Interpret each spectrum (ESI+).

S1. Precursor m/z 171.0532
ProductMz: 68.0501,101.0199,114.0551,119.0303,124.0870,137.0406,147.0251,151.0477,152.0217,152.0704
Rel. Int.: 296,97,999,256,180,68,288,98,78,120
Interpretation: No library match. No confident formula. Fragments with one fitting formula: 114.0551 C5H8NO2+, 68.0501 C4H6N+. RT = 0.3 min

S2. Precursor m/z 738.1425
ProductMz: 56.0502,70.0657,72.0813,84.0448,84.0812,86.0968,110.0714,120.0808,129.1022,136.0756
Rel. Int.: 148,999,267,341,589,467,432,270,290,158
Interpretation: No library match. Ranked ion formulas (unconfirmed): C21H32N5O24+ 0.25. Fragments with one fitting formula: 120.0808 C8H10N+, 110.0714 C5H8N3+, 86.0968 C5H12N+, 84.0812 C5H10N+, 84.0448 C4H6NO+, 72.0813 C4H10N+, 70.0657 C4H8N+, 56.0502 C3H6N+. Possible markers: 120.0808 (phenylalanine immonium), 110.0714 (histidine immonium), 86.0968 (leucine or isoleucine immonium). RT = 2.4 min

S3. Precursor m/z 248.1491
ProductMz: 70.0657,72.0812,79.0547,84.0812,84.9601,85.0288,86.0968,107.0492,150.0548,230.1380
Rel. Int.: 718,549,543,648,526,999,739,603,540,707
ion: C4H8N+,C4H10N+,C6H7+,C5H10N+,-,C4H5O2+,C5H12N+,C7H7O+,C8H8NO2+,C11H20NO4+
Interpretation: Ion formula probably C11H22NO5+. RT = 1.4 min

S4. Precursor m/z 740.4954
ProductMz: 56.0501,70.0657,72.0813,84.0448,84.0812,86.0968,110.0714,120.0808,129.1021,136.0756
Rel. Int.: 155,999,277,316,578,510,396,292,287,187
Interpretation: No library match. No confident formula. Fragments with one fitting formula: 120.0808 C8H10N+, 110.0714 C5H8N3+, 86.0968 C5H12N+, 84.0812 C5H10N+, 84.0448 C4H6NO+, 72.0813 C4H10N+, 70.0657 C4H8N+, 56.0501 C3H6N+. Possible markers: 120.0808 (phenylalanine immonium), 110.0714 (histidine immonium), 86.0968 (leucine or isoleucine immonium). RT = 2.5 min

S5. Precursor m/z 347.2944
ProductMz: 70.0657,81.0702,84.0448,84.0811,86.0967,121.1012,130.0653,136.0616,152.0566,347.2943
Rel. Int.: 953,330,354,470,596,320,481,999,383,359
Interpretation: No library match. No confident formula. Fragments with one fitting formula: 130.0653 C9H8N+, 121.1012 C9H13+, 86.0967 C5H12N+, 84.0811 C5H10N+, 84.0448 C4H6NO+, 81.0702 C6H9+, 70.0657 C4H8N+. Possible markers: 130.0653 (indole methylene), 86.0967 (leucine or isoleucine immonium), 84.0811 (lysine or pipecolate immonium). RT = 1.3 min

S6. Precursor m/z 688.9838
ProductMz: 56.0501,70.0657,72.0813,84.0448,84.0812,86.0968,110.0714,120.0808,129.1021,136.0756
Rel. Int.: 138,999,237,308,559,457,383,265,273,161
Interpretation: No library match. No confident formula. Fragments with one fitting formula: 120.0808 C8H10N+, 110.0714 C5H8N3+, 86.0968 C5H12N+, 84.0812 C5H10N+, 84.0448 C4H6NO+, 72.0813 C4H10N+, 70.0657 C4H8N+, 56.0501 C3H6N+. Possible markers: 120.0808 (phenylalanine immonium), 110.0714 (histidine immonium), 86.0968 (leucine or isoleucine immonium). RT = 2.5 min

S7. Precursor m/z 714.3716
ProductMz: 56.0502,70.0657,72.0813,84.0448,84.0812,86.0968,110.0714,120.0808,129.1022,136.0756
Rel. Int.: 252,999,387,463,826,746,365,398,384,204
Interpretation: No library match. No confident formula. Fragments with one fitting formula: 120.0808 C8H10N+, 110.0714 C5H8N3+, 86.0968 C5H12N+, 84.0812 C5H10N+, 84.0448 C4H6NO+, 72.0813 C4H10N+, 70.0657 C4H8N+, 56.0502 C3H6N+. Possible markers: 120.0808 (phenylalanine immonium), 110.0714 (histidine immonium), 86.0968 (leucine or isoleucine immonium). RT = 2.5 min

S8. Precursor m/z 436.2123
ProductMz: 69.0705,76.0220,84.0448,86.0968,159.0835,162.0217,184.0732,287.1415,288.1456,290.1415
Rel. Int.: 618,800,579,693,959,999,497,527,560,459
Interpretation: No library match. No confident formula. Fragments with one fitting formula: 86.0968 C5H12N+, 84.0448 C4H6NO+, 69.0705 C5H9+. Possible markers: 84.0448 (glutamate or glutamine fragment). RT = 2.4 min

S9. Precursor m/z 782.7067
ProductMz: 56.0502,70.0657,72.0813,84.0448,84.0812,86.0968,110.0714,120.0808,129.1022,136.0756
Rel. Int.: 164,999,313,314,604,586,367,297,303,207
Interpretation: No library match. No confident formula. Fragments with one fitting formula: 120.0808 C8H10N+, 110.0714 C5H8N3+, 86.0968 C5H12N+, 84.0812 C5H10N+, 84.0448 C4H6NO+, 72.0813 C4H10N+, 70.0657 C4H8N+, 56.0502 C3H6N+. Possible markers: 120.0808 (phenylalanine immonium), 110.0714 (histidine immonium), 86.0968 (leucine or isoleucine immonium). RT = 2.5 min

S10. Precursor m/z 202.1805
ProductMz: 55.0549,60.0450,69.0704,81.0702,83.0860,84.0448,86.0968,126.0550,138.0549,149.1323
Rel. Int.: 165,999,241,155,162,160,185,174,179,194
ion: C4H7+,C2H6NO+,C5H9+,C6H9+,C6H11+,C4H6NO+,C5H12N+,-,-,C11H17+
Interpretation: Ion formula probably C11H24NO2+. RT = 2.5 min

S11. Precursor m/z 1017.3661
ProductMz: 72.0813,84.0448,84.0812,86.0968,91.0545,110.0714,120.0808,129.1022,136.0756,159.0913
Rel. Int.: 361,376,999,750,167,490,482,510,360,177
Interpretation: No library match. No confident formula. Fragments with one fitting formula: 159.0913 C10H11N2+, 120.0808 C8H10N+, 110.0714 C5H8N3+, 91.0545 C7H7+, 86.0968 C5H12N+, 84.0812 C5H10N+, 84.0448 C4H6NO+, 72.0813 C4H10N+. Possible markers: 159.0913 (tryptophan immonium), 120.0808 (phenylalanine immonium), 110.0714 (histidine immonium). RT = 2.5 min

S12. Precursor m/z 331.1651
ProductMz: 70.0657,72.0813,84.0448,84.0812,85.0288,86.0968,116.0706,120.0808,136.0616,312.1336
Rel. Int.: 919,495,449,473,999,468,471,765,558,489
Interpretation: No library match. Ranked ion formulas (unconfirmed): C18H23N2O4+ 0.46. Fragments with one fitting formula: 120.0808 C8H10N+, 116.0706 C5H10NO2+, 86.0968 C5H12N+, 85.0288 C4H5O2+, 84.0812 C5H10N+, 84.0448 C4H6NO+, 72.0813 C4H10N+, 70.0657 C4H8N+. Possible markers: 120.0808 (phenylalanine immonium), 86.0968 (leucine or isoleucine immonium), 84.0812 (lysine or pipecolate immonium). RT = 0.7 min

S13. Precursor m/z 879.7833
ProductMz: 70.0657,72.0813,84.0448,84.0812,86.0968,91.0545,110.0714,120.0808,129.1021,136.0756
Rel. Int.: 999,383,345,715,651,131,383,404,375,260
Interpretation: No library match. No confident formula. Fragments with one fitting formula: 120.0808 C8H10N+, 110.0714 C5H8N3+, 91.0545 C7H7+, 86.0968 C5H12N+, 84.0812 C5H10N+, 84.0448 C4H6NO+, 72.0813 C4H10N+, 70.0657 C4H8N+. Possible markers: 120.0808 (phenylalanine immonium), 110.0714 (histidine immonium), 86.0968 (leucine or isoleucine immonium). RT = 2.5 min

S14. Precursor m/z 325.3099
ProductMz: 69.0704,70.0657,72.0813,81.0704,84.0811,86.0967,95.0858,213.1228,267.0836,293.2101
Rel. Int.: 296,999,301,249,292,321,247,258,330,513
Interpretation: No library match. No confident formula. Fragments with one fitting formula: 95.0858 C7H11+, 86.0967 C5H12N+, 84.0811 C5H10N+, 81.0704 C6H9+, 72.0813 C4H10N+, 70.0657 C4H8N+, 69.0704 C5H9+. Possible markers: 86.0967 (leucine or isoleucine immonium), 84.0811 (lysine or pipecolate immonium), 70.0657 (proline immonium). RT = 1.7 min

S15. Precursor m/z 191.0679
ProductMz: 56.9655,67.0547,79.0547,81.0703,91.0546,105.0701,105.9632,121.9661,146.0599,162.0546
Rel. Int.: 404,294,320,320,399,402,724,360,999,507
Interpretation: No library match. No confident formula. Fragments with one fitting formula: 105.0701 C8H9+, 91.0546 C7H7+, 81.0703 C6H9+, 79.0547 C6H7+, 67.0547 C5H7+. Possible markers: 91.0546 (benzyl or tropylium). RT = 1.8 min

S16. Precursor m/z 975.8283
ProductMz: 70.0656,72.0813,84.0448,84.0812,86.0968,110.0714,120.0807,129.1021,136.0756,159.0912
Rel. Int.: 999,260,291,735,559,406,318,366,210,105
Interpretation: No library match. No confident formula. Fragments with one fitting formula: 159.0912 C10H11N2+, 120.0807 C8H10N+, 110.0714 C5H8N3+, 86.0968 C5H12N+, 84.0812 C5H10N+, 84.0448 C4H6NO+, 72.0813 C4H10N+, 70.0656 C4H8N+. Possible markers: 120.0807 (phenylalanine immonium), 110.0714 (histidine immonium), 86.0968 (leucine or isoleucine immonium). RT = 2.5 min

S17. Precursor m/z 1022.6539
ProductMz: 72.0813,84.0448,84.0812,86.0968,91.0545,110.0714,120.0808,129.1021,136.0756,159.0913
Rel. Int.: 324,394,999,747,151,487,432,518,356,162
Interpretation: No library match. No confident formula. Fragments with one fitting formula: 159.0913 C10H11N2+, 120.0808 C8H10N+, 110.0714 C5H8N3+, 91.0545 C7H7+, 86.0968 C5H12N+, 84.0812 C5H10N+, 84.0448 C4H6NO+, 72.0813 C4H10N+. Possible markers: 159.0913 (tryptophan immonium), 120.0808 (phenylalanine immonium), 110.0714 (histidine immonium). RT = 2.5 min

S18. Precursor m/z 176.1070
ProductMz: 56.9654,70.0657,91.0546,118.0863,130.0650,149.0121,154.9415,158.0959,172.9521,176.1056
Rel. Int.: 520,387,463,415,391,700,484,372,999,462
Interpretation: Ion formula probably C11H14NO+. RT = 0.7 min

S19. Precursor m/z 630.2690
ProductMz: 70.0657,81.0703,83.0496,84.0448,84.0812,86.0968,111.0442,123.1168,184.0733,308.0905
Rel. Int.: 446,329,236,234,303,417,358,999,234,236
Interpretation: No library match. Ranked ion formulas (unconfirmed): C24H44N3O16+ 0.18. Fragments with one fitting formula: 123.1168 C9H15+, 86.0968 C5H12N+, 84.0812 C5H10N+, 84.0448 C4H6NO+, 83.0496 C5H7O+, 81.0703 C6H9+, 70.0657 C4H8N+. Possible markers: 84.0812 (lysine or pipecolate immonium), 84.0448 (glutamate or glutamine fragment), 70.0657 (proline immonium). RT = 2.5 min

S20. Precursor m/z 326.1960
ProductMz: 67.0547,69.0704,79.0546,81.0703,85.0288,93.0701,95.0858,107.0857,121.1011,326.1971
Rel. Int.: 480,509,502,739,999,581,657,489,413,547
ion: C5H7+,C5H9+,C6H7+,C6H9+,C4H5O2+,C7H9+,C7H11+,C8H11+,C9H13+,C17H28NO5+ precursor
Interpretation: Ion formula probably C17H28NO5+. RT = 2.5 min

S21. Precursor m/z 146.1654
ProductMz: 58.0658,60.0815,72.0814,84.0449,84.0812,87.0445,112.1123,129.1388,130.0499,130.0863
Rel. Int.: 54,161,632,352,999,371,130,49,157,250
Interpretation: Composition C7H20N3+; not identified further. Much of the strong signal is not assigned to this ion. RT = 0.3 min

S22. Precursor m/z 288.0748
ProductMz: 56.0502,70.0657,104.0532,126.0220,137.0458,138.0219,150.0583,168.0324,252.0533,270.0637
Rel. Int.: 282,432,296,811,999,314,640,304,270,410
ion: C3H6N+,C4H8N+,C4H10NS+,C2H8NO3S+,-,C3H8NO3S+,C5H12NO2S+,C4H10NO4S+,C8H14NO6S+,C8H16NO7S+
Interpretation: Ion formula probably C8H18NO8S+. RT = 0.4 min

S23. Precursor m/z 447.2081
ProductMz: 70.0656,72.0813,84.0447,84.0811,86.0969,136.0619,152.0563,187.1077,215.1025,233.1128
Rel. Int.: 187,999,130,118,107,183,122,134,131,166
ion: C4H8N+,C4H10N+,C4H6NO+,C5H10N+,C5H12N+,-,C4H10NO5+,C8H15N2O3+,C9H15N2O4+,C9H17N2O5+
Interpretation: Likely formula C18H30N4O9 ([M+H]+, ion C18H31N4O9+). A better scan would help confirm this. RT = 1.5 min

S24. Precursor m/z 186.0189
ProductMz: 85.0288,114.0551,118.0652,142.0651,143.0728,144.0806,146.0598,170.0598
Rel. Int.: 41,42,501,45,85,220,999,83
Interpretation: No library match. No confident formula. RT = 0.9 min

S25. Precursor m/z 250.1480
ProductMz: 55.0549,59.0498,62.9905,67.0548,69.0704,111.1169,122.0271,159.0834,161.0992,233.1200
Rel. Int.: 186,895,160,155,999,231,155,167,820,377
ion: C4H7+,C3H7O+,CH3OS+,C5H7+,C5H9+,C8H15+,C3H8NO2S+,C8H15OS+,C8H17OS+,C11H21O3S+
Interpretation: Likely formula C11H23NO3S ([M+H]+, ion C11H24NO3S+). RT = 2.4 min.
Structure candidates for C11H23NO3S [M+H]+, most likely first: 12% 2-amino-3-(8-hydroxyoctylsulfanyl)propanoic acid, NC(CSCCCCCCCCO)C(=O)O | 5% CCCCCC(O)CCSCC(N)C(=O)O (in silico) | 3% CCCCCCC(O)CSCC(N)C(=O)O (in silico) | 80% none of these

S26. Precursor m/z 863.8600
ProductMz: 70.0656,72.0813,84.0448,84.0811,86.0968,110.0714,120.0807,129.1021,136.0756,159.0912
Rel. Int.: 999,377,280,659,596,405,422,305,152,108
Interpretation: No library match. No confident formula. Fragments with one fitting formula: 159.0912 C10H11N2+, 120.0807 C8H10N+, 110.0714 C5H8N3+, 86.0968 C5H12N+, 84.0811 C5H10N+, 84.0448 C4H6NO+, 72.0813 C4H10N+, 70.0656 C4H8N+. Possible markers: 120.0807 (phenylalanine immonium), 110.0714 (histidine immonium), 86.0968 (leucine or isoleucine immonium). RT = 2.5 min

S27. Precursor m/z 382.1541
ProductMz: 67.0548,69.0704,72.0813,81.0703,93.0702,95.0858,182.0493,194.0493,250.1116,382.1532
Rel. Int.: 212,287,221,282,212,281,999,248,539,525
ion: C5H7+,C5H9+,C4H10N+,C6H9+,C7H9+,C7H11+,-,-,-,C16H24N5O4S+ precursor
Interpretation: Ion formula probably C16H24N5O4S+. RT = 2.6 min.
Structure candidates for C16H23N5O4S [M+H]+, most likely first: 44% CSc1nc(NCC=C(C)C)c2ncn(C3OC(CO)C(O)C3O)c2n1 | 56% none of these

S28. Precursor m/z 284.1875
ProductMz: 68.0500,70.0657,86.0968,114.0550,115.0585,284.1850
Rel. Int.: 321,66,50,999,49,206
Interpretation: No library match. No confident formula. Fragments with one fitting formula: 114.0550 C5H8NO2+, 86.0968 C5H12N+, 70.0657 C4H8N+, 68.0500 C4H6N+. RT = 2.3 min

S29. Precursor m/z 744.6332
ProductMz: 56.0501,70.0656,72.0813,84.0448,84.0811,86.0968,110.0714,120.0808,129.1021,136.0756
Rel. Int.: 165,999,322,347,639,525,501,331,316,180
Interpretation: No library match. No confident formula. Fragments with one fitting formula: 120.0808 C8H10N+, 110.0714 C5H8N3+, 86.0968 C5H12N+, 84.0811 C5H10N+, 84.0448 C4H6NO+, 72.0813 C4H10N+, 70.0656 C4H8N+, 56.0501 C3H6N+. Possible markers: 120.0808 (phenylalanine immonium), 110.0714 (histidine immonium), 86.0968 (leucine or isoleucine immonium). RT = 2.5 min

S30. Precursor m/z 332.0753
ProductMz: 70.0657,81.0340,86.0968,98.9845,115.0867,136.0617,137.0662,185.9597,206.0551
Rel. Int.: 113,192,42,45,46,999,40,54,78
ion: C4H8N+,C5H5O+,C5H12N+,H4O4P+,C5H11N2O+,C5H6N5+ protonated adenine,-,-,-
Interpretation: Likely Deoxyadenosine monophosphate, Nc1ncnc2c1ncn2C1CC(O)C(COP(=O)(O)O)O1 (C10H14N5O6P, [M+H]+). RT = 0.4 min.
Structure candidates for C10H14N5O6P [M+H]+, most likely first: 84% Deoxyadenosine monophosphate, Nc1ncnc2c1ncn2C1CC(O)C(COP(=O)(O)O)O1 | 16% none of these

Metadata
Species: Mus musculus
MS platform: Q Exactive Plus
Strain: C3H/HeJ
Treatment: infected, carnitine
Method: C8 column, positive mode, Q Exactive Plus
Material: liver
Time: 17 days after infection
Health: acute Chagas disease
Dataset: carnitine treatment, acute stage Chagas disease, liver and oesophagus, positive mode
